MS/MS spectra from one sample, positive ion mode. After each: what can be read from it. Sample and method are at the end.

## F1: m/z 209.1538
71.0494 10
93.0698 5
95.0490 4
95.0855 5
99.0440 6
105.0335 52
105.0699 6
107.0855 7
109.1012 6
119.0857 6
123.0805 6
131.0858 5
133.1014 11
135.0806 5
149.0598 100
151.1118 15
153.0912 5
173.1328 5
Likely formula C13H20O2 ([M+H]+, ion C13H21O2+). Some main peaks are unassigned, so the spectrum may be mixed. Eluted at 3.5 min.

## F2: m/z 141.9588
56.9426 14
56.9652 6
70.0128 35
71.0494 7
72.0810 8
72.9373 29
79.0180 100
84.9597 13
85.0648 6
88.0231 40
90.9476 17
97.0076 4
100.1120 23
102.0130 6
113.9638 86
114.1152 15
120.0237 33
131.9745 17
Likely iron adduct ion: FeC3H4NO2+. (p = 0.97). Eluted at 3.5 min.

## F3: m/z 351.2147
81.0700 3 C6H9+
93.0697 3 C7H9+
95.0854 2 C7H11+
99.0440 8 C5H7O2+
109.0649 4 C7H9O+
123.0418 3 C5H8NaO2+
123.0805 4 C8H11O+
125.0961 3 C8H13O+
127.0755 4 C7H11O2+
133.1014 4 C10H13+
153.0911 12 C9H13O2+ (loss of C9H19NaO3)
175.1122 3 C12H15O+ (loss of C6H17NaO4)
180.1020 32
181.1056 7
193.1228 8 C12H17O2+ (loss of C6H15NaO3)
211.1330 10 C12H19O3+ (loss of C6H13NaO2)
333.2053 2
351.2139 100 C18H32NaO5+ precursor
Best ion formula, uncertain: C18H32NaO5+. (p = 0.57). Eluted at 3.6 min.

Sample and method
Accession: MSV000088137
